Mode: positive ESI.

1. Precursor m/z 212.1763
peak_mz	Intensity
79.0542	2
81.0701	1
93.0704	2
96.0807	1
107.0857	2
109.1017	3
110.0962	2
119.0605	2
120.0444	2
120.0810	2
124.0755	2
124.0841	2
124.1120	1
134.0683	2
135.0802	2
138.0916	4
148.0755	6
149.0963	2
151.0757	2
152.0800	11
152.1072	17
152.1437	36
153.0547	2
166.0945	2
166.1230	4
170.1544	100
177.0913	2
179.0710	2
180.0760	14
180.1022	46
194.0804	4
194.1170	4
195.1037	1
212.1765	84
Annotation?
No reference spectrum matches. No confident formula. By mass alone: 170.1544 C10H20NO+, 152.1437 C10H18N+, 152.1072 C9H14NO+. Retention 312 s.

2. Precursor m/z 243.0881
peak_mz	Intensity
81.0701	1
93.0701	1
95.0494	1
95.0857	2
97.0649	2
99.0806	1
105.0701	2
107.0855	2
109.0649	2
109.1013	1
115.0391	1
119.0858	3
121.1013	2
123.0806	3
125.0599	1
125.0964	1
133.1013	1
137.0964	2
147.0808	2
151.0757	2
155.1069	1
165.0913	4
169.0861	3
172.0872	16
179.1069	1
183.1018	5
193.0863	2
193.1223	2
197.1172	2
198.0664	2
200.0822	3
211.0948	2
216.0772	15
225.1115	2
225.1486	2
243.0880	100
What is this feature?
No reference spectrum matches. No confident formula. By mass alone: 172.0872 C10H10N3+, 165.0913 C10H13O2+, 155.1069 C9H15O2+, 151.0757 C9H11O2+, 137.0964 C9H13O+, 133.1013 C10H13+, 125.0964 C8H13O+, 125.0599 C7H9O2+, 123.0806 C8H11O+, 121.1013 C9H13+, 119.0858 C9H11+, 115.0391 C5H7O3+, 109.1013 C8H13+, 109.0649 C7H9O+, 107.0855 C8H11+, 105.0701 C8H9+, 99.0806 C6H11O+, 97.0649 C6H9O+, 95.0857 C7H11+, 95.0494 C6H7O+, 93.0701 C7H9+, 81.0701 C6H9+. Retention 316 s.

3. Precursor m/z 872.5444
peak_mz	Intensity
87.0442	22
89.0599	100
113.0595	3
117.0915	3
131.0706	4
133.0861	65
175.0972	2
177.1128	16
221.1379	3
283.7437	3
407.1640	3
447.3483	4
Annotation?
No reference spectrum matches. No confident formula. By mass alone: 133.0861 C6H13O3+, 89.0599 C4H9O2+, 87.0442 C4H7O2+. Retention 319 s.

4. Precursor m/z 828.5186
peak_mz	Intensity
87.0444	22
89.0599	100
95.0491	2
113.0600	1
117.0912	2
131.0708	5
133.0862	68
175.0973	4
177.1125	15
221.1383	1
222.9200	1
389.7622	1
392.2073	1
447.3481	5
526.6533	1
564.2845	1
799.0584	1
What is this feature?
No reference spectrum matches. No confident formula. By mass alone: 133.0862 C6H13O3+, 131.0708 C6H11O3+, 89.0599 C4H9O2+, 87.0444 C4H7O2+. Retention 313 s.

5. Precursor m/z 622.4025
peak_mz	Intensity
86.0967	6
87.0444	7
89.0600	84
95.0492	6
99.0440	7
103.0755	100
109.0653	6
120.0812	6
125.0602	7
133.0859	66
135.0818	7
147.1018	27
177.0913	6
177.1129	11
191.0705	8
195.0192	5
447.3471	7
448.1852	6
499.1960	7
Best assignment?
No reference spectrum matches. No confident formula. By mass alone: 147.1018 C7H15O3+, 133.0859 C6H13O3+, 125.0602 C7H9O2+, 120.0812 C8H10N+, 109.0653 C7H9O+, 103.0755 C5H11O2+, 99.0440 C5H7O2+, 95.0492 C6H7O+, 89.0600 C4H9O2+, 87.0444 C4H7O2+, 86.0967 C5H12N+. Retention 308 s.

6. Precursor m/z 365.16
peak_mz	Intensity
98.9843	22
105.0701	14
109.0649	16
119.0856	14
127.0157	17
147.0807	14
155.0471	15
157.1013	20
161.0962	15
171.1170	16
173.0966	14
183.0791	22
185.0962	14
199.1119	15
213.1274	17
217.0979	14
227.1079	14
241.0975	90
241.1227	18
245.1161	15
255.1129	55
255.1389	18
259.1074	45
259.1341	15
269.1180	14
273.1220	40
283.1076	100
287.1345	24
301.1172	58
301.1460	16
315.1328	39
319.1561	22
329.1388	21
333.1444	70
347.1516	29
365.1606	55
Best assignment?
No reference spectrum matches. No confident formula. By mass alone: 171.1170 C13H15+, 157.1013 C12H13+, 119.0856 C9H11+, 109.0649 C7H9O+, 105.0701 C8H9+. Retention 320 s.

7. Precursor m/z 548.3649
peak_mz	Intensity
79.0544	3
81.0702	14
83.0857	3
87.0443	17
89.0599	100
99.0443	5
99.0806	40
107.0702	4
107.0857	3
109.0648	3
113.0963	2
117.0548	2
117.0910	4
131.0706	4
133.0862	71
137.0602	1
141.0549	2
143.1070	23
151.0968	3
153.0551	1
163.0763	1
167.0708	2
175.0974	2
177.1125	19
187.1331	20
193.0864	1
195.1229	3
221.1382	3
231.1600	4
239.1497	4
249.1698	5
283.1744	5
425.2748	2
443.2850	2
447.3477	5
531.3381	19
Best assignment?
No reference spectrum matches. No confident formula. By mass alone: 143.1070 C8H15O2+, 133.0862 C6H13O3+, 99.0806 C6H11O+, 99.0443 C5H7O2+, 89.0599 C4H9O2+, 87.0443 C4H7O2+, 81.0702 C6H9+. Retention 315 s.

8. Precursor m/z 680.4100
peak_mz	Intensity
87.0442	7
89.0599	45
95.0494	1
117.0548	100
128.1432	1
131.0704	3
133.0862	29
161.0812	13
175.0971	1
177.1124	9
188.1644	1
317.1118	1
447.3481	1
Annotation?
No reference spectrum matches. No confident formula. By mass alone: 161.0812 C7H13O4+, 133.0862 C6H13O3+, 117.0548 C5H9O3+, 89.0599 C4H9O2+, 87.0442 C4H7O2+. Retention 323 s.

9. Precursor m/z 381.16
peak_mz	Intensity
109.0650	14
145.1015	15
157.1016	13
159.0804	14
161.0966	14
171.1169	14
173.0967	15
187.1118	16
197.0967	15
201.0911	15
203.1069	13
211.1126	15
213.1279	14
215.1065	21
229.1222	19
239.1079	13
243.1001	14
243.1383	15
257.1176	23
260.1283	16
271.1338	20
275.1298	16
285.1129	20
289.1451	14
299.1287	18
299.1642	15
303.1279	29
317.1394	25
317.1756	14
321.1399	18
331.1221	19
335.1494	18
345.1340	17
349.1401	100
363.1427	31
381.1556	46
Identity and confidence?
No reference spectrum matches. No confident formula. By mass alone: 171.1169 C13H15+, 157.1016 C12H13+, 145.1015 C11H13+, 109.0650 C7H9O+. Retention 320 s.

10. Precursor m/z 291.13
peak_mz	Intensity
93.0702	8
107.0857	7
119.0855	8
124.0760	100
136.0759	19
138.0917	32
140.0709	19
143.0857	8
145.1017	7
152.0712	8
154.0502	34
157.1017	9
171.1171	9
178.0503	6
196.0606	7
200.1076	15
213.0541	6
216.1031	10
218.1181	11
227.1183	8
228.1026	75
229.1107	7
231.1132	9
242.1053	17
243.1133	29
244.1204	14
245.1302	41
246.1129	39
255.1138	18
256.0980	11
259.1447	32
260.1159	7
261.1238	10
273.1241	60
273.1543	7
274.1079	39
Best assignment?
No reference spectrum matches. No confident formula. By mass alone: 154.0502 C7H8NO3+, 140.0709 C7H10NO2+, 138.0917 C8H12NO+, 136.0759 C8H10NO+, 124.0760 C7H10NO+, 119.0855 C9H11+, 107.0857 C8H11+, 93.0702 C7H9+. Retention 308 s.

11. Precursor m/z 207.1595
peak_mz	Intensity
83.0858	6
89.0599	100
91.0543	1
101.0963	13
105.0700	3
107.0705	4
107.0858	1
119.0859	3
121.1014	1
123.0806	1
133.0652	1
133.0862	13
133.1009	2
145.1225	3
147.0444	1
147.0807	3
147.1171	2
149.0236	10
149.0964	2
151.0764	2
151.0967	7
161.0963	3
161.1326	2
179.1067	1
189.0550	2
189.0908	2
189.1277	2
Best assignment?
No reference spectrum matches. No confident formula. By mass alone: 151.0967 C6H15O4+, 133.0862 C6H13O3+, 101.0963 C6H13O+, 89.0599 C4H9O2+. Retention 317 s.

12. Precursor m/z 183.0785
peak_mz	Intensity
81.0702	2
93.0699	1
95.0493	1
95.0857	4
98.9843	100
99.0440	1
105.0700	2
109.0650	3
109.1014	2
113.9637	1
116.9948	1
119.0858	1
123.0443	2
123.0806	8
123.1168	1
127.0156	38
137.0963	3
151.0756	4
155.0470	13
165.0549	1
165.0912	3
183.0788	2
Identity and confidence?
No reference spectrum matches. No confident formula. Retention 322 s.

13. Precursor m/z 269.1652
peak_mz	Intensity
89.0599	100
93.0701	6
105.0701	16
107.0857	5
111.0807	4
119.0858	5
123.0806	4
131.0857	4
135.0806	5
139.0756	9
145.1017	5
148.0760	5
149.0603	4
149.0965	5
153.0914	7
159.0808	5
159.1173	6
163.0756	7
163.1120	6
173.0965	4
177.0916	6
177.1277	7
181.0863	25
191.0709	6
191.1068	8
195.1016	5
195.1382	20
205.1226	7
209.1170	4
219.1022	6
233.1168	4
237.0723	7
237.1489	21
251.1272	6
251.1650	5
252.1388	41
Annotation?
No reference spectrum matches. No confident formula. By mass alone: 163.1120 C11H15O+, 159.1173 C12H15+, 149.0965 C10H13O+, 145.1017 C11H13+, 135.0806 C9H11O+, 107.0857 C8H11+, 105.0701 C8H9+, 93.0701 C7H9+. Retention 312 s.

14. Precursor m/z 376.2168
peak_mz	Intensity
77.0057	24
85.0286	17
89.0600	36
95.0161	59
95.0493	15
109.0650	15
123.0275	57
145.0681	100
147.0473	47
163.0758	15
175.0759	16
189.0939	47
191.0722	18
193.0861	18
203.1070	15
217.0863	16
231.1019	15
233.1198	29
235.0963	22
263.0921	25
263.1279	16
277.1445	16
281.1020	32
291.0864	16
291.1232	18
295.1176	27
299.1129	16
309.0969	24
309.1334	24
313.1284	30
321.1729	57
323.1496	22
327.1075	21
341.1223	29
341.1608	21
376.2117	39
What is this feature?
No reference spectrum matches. No confident formula. By mass alone: 109.0650 C7H9O+, 95.0493 C6H7O+, 89.0600 C4H9O2+, 85.0286 C4H5O2+. Retention 310 s.

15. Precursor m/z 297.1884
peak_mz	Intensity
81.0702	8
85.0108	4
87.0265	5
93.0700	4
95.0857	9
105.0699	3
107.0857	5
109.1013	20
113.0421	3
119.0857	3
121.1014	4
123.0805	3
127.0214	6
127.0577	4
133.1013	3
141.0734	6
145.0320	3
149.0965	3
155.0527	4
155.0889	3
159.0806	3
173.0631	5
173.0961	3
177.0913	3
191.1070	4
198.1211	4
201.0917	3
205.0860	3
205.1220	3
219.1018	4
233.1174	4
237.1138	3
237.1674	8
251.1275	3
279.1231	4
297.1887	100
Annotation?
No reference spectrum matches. No confident formula. By mass alone: 149.0965 C10H13O+, 133.1013 C10H13+, 123.0805 C8H11O+, 121.1014 C9H13+, 119.0857 C9H11+, 109.1013 C8H13+, 107.0857 C8H11+, 105.0699 C8H9+, 95.0857 C7H11+, 93.0700 C7H9+, 81.0702 C6H9+. Retention 317 s.

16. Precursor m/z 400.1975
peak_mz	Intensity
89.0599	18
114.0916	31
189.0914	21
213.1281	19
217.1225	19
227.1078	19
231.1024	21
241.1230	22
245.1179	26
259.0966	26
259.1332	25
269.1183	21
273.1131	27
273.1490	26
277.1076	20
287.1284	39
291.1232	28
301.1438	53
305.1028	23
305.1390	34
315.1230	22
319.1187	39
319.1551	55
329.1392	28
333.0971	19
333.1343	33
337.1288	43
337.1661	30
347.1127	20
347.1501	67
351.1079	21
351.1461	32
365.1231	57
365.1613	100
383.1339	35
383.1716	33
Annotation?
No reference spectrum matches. No confident formula. By mass alone: 114.0916 C6H12NO+, 89.0599 C4H9O2+. Retention 314 s.

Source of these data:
Source given for the study: environmental samples
Instrument: Q Exactive
Extract: solid-phase extraction (PPL)
Setting: coral reef, Moorea
Material: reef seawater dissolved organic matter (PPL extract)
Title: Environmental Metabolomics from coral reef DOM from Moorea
